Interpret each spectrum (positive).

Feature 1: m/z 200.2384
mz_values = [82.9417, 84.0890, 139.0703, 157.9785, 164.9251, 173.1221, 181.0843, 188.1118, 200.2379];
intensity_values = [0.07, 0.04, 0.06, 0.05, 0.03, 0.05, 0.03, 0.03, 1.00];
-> Tentative composition C13H30N+. It comes off at 431 s.

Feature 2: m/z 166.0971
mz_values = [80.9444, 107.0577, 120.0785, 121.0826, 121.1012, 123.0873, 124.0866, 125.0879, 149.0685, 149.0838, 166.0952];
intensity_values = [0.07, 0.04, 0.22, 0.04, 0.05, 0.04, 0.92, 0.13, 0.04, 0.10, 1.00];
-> Precursor loses C2H2O to 124.0866. Small ions: 124.0866 C6H10N3+, 121.1012 C9H13+. Formula candidates: C8H12N3O+ 0.31. It comes off at 433 s.

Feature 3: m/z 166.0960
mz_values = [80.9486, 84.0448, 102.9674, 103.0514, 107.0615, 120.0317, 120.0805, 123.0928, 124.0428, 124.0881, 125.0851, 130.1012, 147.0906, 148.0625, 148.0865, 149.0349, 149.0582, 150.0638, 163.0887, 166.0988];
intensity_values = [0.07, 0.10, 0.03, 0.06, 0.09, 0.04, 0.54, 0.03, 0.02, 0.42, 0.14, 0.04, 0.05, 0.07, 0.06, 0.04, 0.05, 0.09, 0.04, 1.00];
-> Small ions: 148.0865 C8H10N3+, 120.0805 C8H10N+, 84.0448 C4H6NO+. Possible markers: 120.0805 (phenylalanine immonium), 84.0448 (glutamate or glutamine fragment). It comes off at 434 s.

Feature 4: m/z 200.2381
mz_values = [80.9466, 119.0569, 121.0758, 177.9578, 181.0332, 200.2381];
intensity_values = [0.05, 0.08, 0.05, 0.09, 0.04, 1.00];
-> The ion is C13H30N+. It comes off at 436 s.

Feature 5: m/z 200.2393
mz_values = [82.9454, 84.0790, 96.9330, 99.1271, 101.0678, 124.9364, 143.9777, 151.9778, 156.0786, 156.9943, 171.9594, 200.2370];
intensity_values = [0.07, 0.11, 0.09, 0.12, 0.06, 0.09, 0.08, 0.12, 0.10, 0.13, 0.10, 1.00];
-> Tentative composition C13H30N+. This scan alone may not settle the call. It comes off at 441 s.

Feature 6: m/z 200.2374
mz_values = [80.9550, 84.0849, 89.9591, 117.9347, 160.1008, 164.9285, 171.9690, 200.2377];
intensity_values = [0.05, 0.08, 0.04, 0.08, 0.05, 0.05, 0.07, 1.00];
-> Tentative composition C13H30N+. It comes off at 443 s.

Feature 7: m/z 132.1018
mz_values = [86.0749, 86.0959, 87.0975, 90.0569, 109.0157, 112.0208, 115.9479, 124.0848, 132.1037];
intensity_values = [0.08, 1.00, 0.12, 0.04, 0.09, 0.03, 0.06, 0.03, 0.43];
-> [M+H]+ of C6H13NO2; a weak lead is Leucine, CC(C)CC(N)C(=O)O or something close to it. Likely class: Carboxylic acids and derivatives. It comes off at 445 s.
Peak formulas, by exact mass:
  86.0959: C5H12N+ (loss of CH2O2)
Possible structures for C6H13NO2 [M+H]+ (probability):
  Leucine, CC(C)CC(N)C(=O)O: 50%
  Isoleucine, CCC(C)C(N)C(=O)O: 7%
  not listed: 43%

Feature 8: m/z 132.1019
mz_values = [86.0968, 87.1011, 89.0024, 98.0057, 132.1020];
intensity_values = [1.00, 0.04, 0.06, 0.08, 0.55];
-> Likely formula C6H13NO2 ([M+H]+, ion C6H14NO2+). Likely class: Carboxylic acids and derivatives. It comes off at 446 s.
Peak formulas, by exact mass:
  86.0968: C5H12N+ (loss of CH2O2)
  132.1020: precursor
Possible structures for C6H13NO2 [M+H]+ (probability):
  Leucine, CC(C)CC(N)C(=O)O: 34%
  not listed: 66%

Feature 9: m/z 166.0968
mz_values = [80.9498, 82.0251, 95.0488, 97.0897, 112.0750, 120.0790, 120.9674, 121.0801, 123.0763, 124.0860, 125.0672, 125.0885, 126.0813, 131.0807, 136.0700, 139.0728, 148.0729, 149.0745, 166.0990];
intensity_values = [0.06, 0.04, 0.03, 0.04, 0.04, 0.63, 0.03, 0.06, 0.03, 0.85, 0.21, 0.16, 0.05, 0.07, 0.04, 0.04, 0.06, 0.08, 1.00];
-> Precursor loses C2H2O to 124.0860. It comes off at 465 s.

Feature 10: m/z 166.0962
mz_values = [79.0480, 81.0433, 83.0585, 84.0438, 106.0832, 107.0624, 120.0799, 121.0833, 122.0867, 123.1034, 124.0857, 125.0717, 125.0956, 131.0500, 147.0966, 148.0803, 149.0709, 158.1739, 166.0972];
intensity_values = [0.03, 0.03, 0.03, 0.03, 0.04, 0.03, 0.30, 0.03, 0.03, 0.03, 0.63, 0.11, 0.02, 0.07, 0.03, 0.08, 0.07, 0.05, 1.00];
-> Precursor loses C2H2O to 124.0857. Small ions: 84.0438 C4H6NO+. It comes off at 466 s.

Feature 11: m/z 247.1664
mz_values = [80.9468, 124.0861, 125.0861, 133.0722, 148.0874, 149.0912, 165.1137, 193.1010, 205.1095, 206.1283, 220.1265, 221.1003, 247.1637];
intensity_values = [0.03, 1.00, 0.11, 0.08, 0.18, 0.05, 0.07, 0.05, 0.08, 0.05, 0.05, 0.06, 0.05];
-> The ion is C12H19N6+. This scan alone may not settle the call. It comes off at 473 s.
Peak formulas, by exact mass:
  124.0861: C6H10N3+
  148.0874: C8H10N3+ (loss of C4H9N3)
  165.1137: C8H13N4+ (loss of C4H6N2)
  247.1637: precursor

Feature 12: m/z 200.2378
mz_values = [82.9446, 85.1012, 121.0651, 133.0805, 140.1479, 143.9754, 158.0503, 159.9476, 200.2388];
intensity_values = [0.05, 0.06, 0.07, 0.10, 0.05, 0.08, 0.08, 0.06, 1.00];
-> Tentative composition C13H30N+. It comes off at 475 s.

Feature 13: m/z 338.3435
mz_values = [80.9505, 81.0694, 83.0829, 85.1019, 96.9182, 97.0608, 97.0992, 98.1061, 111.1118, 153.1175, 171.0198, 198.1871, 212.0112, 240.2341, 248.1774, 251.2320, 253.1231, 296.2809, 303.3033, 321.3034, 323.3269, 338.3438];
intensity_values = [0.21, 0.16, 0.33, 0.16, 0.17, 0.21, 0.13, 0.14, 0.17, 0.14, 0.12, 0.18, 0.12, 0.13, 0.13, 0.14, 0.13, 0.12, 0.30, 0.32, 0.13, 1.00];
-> Tentative composition C22H44NO+. Some main peaks are unassigned, so the spectrum may be mixed. It comes off at 475 s.

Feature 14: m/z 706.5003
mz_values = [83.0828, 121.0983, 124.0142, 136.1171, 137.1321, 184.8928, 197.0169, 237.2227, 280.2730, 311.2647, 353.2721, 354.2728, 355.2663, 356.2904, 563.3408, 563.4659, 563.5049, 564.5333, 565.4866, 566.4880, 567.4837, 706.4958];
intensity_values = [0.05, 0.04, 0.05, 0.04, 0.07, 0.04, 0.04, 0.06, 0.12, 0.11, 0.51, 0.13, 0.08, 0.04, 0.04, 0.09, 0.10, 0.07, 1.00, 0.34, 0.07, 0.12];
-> Tentatively the lipid PE 32:1;O (C37H72NO9P, [M+H]+). This scan alone may not settle the call. It comes off at 486 s.
Peak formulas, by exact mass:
  137.1321: C10H17+
  237.2227: C16H29O+
  353.2721: C24H35NO+•
  563.4659: C35H63O5+
  563.5049: C36H67O4+
  564.5333: C36H70NO3+
  706.4958: precursor

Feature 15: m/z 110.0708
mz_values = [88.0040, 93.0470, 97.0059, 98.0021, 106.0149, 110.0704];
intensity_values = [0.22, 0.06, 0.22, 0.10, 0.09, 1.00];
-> The ion is C5H8N3+. This scan alone may not settle the call. It comes off at 491 s.

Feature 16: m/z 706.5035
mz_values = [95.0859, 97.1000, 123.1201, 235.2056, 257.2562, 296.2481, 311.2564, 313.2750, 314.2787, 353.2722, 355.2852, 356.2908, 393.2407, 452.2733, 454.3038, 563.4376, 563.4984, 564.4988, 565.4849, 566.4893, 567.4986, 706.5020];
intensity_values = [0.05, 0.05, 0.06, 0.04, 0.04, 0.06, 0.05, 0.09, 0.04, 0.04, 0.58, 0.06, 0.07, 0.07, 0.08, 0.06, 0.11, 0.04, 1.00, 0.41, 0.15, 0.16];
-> Likely formula C37H72NO9P ([M+H]+, ion C37H73NO9P+). It comes off at 496 s.
Peak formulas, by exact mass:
  95.0859: C7H11+
  235.2056: C16H27O+
  311.2564: C19H35O3+
  313.2750: C19H37O3+
  355.2852: C21H39O4+
  393.2407: C19H38O6P+
  565.4849: C35H65O5+
  567.4986: C35H67O5+
  706.5020: precursor

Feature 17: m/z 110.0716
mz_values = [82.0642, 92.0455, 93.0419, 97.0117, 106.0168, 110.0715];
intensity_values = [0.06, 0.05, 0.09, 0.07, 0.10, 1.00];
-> Likely formula C5H7N3 ([M+H]+, ion C5H8N3+). It comes off at 496 s.

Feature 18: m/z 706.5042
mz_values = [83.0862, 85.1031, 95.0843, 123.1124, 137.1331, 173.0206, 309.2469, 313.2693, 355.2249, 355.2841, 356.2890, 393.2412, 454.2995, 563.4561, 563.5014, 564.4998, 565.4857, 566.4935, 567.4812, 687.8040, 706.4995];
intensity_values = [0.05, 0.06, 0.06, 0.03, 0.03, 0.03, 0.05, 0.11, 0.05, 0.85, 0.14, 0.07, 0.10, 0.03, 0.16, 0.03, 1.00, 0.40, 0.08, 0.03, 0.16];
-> Likely formula C37H72NO9P ([M+H]+, ion C37H73NO9P+). It comes off at 497 s.
Peak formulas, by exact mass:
  83.0862: C6H11+
  355.2841: C21H39O4+
  393.2412: C19H38O6P+
  563.5014: C36H67O4+
  565.4857: C35H65O5+
  566.4935: C31H69NO5P+
  706.4995: precursor
Possible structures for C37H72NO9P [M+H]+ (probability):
  CCCCCCCCCCCCCCCC(=O)OC(COC(C)=O)COP(=O)(O)OCCNC(=O)CCCCCCCCCCCCC: 10%
  CCCCCCCCCCCCCCCC(=O)OCC(COP(=O)(O)OCCNC(=O)CCCCCCCCCCCCC)OC(C)=O: 10%
  not listed: 80%

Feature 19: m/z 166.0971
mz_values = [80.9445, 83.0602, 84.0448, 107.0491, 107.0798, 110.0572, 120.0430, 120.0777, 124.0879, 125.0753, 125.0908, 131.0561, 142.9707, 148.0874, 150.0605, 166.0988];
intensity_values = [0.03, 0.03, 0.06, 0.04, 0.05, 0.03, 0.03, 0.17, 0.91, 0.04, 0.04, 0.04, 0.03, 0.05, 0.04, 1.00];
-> Tentative composition C8H12N3O+. This scan alone may not settle the call. It comes off at 497 s.

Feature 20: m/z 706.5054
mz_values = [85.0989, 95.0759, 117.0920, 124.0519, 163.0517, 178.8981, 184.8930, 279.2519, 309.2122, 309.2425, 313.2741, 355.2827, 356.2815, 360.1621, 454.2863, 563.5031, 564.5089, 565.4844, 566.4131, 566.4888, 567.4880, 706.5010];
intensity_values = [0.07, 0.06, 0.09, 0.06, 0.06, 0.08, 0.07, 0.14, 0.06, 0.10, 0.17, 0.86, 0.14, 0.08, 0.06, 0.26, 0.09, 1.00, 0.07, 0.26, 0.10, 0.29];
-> Tentative composition C37H73NO9P+. It comes off at 499 s.
Peak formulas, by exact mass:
  117.0920: C6H13O2+
  163.0517: C6H12O3P+
  309.2425: C19H33O3+
  313.2741: C19H37O3+
  355.2827: C21H39O4+
  356.2815: C20H38NO4+
  563.5031: C36H67O4+
  565.4844: C35H65O5+
  706.5010: precursor

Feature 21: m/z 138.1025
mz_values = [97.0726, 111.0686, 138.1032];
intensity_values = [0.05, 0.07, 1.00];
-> Tentative composition C7H12N3+. This scan alone may not settle the call. It comes off at 504 s.

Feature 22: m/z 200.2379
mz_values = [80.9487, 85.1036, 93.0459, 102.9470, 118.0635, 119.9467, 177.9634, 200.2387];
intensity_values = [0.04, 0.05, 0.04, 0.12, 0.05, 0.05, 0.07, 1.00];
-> Tentative composition C13H30N+. It comes off at 507 s.

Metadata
Source: Escherichia coli
Instrument: maXis 4G
Preparation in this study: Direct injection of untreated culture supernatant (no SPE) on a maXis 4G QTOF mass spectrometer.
Sample metadata: method: direct injection, maXis 4G; setting: American Gut bloom isolates; material: culture supernatant; extract: untreated, no SPE
Study: AMG Bloom Attack untreated supernatant
Repository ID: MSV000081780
